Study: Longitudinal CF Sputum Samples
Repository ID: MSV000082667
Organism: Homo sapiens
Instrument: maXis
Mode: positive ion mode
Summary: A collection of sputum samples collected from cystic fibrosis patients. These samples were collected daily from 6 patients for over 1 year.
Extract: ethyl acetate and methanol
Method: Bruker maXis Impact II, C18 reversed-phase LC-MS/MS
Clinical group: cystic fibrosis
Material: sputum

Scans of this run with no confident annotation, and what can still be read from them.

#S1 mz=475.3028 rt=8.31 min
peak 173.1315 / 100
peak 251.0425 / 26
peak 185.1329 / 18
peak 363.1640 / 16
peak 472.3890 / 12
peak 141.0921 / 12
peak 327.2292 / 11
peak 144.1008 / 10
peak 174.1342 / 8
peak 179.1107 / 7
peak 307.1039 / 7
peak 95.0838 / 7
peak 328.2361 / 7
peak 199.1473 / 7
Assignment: Best ion formula, uncertain: C28H43O6+. This scan alone may not settle the call.
Peak formulas, by exact mass: m/z 327.2292 C22H31O2+ (C6H12O4 lost) | m/z 199.1473 C15H19+ | m/z 185.1329 C14H17+ | m/z 173.1315 C13H17+ | m/z 95.0838 C7H11+
Possible structures for C28H42O6 [M+H]+ (probability): C=C1CC23CC1CCC2C1(C)CCC(OC(=O)CC)C(C)(COC(C)=O)C1CC3OC(=O)CC, p=0.19 | something else, p=0.81

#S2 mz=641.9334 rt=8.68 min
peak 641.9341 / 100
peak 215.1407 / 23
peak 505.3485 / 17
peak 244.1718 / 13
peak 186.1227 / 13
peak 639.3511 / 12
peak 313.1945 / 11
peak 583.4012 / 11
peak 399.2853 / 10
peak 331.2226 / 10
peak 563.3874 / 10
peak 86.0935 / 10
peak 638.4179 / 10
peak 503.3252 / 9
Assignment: Formula: undetermined. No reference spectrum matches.

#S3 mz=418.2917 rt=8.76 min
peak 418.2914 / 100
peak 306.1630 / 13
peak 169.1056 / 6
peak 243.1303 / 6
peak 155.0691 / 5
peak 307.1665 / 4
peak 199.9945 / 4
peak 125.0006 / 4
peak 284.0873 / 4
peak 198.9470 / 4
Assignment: Best ion formula, uncertain: C23H41NNaO4+. This ion alone may not settle the call.

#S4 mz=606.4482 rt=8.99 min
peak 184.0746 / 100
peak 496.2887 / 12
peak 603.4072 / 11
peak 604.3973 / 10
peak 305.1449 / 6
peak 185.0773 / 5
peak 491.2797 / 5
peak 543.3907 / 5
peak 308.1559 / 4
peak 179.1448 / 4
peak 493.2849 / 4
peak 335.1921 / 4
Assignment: Ion C32H65NO7P+, likely [M+H]+ of C32H64NO7P; structure open.

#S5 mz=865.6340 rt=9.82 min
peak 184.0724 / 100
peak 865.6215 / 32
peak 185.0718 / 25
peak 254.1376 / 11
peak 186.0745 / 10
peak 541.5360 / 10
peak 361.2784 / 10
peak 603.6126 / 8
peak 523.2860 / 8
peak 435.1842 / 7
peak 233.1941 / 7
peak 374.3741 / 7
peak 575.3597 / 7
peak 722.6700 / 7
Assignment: Best ion formula, uncertain: C49H90N2O8P+.
Peak formulas, by exact mass: m/z 603.6126 C40H79N2O+ | m/z 541.5360 C38H69O+ | m/z 374.3741 C26H48N+ | m/z 254.1376 C13H20NO4+

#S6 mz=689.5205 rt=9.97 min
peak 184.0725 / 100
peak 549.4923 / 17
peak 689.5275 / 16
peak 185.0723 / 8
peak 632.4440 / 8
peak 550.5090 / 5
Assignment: Ion C37H74N2O7P+, likely [M+H]+ of C37H73N2O7P; structure open.

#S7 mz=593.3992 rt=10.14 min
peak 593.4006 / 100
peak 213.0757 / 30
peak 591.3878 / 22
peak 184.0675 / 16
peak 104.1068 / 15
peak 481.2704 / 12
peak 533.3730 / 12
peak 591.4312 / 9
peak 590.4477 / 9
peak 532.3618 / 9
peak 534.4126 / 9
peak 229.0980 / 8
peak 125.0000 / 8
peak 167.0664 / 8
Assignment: Best ion formula, uncertain: C32H58NaO8+. This scan alone may not settle the call.

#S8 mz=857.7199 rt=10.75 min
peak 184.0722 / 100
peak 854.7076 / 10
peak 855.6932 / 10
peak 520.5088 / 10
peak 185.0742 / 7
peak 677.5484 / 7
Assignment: Best ion formula, uncertain: C50H99NO7P+. What was isolated is the M+1 isotope of that ion.

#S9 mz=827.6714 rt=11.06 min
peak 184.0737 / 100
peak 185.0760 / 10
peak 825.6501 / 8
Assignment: A weak lead: PC O-40:3, C48H92NO7P, [M+H]+. What was isolated is the M+1 isotope of that ion.

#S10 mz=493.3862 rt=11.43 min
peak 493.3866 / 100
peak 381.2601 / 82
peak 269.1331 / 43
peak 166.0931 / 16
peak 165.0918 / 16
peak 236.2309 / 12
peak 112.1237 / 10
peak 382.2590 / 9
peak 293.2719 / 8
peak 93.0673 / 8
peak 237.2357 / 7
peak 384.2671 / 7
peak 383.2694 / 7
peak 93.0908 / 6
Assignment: Ion C28H54NaO5+, likely [M+Na]+ of C28H54O5; structure open. This scan alone may not settle the call.
Peak formulas, by exact mass: m/z 493.3866 C28H54NaO5+ precursor | m/z 381.2601 C20H38NaO5+ (C8H16 lost)
Possible structures for C28H54O5 [M+Na]+ (probability): 2-ethylhexyl 6-[6-(2-ethylhexoxy)-6-oxohexoxy]hexanoate, CCCCC(CC)COC(=O)CCCCCOCCCCCC(=O)OCC(CC)CCCC, p=0.17 | something else, p=0.83

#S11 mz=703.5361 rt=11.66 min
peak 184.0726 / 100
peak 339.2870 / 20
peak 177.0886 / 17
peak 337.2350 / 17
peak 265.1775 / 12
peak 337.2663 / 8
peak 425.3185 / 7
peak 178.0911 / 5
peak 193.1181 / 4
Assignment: Best ion formula, uncertain: C38H76N2O7P+.
Peak formulas, by exact mass: m/z 339.2870 C21H39O3+ | m/z 337.2350 C20H33O4+ | m/z 265.1775 C16H25O3+ | m/z 193.1181 C7H17N2O4+ | m/z 177.0886 C11H13O2+

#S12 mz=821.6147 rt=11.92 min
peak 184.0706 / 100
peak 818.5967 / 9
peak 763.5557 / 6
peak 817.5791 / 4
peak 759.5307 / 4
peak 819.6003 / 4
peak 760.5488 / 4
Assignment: Best ion formula, uncertain: C47H86N2O7P+. This ion alone may not settle the call.
Peak formulas, by exact mass: m/z 763.5557 C45H80O7P+ (C2H6N2 lost)

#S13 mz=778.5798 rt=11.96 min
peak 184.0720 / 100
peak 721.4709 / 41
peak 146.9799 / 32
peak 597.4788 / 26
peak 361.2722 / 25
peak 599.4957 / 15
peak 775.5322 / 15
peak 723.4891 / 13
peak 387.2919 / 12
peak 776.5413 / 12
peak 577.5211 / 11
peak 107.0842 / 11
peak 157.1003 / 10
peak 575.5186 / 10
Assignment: Best ion formula, uncertain: C45H81NO7P+. This scan alone may not settle the call.
Peak formulas, by exact mass: m/z 361.2722 C23H37O3+ | m/z 157.1003 C12H13+ | m/z 107.0842 C8H11+

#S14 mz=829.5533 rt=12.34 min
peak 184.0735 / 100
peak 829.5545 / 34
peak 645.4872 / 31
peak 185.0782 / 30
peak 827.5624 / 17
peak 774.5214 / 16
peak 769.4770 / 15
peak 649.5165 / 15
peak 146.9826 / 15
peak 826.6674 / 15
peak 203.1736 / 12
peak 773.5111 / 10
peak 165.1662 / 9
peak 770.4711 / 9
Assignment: A weak lead: PC 40:9, C48H78NO8P, [M+H]+. What was isolated is the M+1 isotope of that ion.

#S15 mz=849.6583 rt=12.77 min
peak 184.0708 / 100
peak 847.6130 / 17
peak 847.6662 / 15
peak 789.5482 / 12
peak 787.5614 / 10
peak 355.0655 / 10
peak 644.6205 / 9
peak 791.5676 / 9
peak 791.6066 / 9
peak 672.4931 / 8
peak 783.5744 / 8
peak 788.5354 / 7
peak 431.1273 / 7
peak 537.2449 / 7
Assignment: Best ion formula, uncertain: C50H91NO7P+. What was isolated is the M+1 isotope of that ion.

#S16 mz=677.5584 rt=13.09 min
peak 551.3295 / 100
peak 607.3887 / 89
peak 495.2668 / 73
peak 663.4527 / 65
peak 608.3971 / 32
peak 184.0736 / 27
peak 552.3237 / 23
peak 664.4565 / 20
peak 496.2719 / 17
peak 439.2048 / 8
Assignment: Best ion formula, uncertain: C37H78N2O6P+. Some main peaks are unassigned, so the spectrum may be mixed.
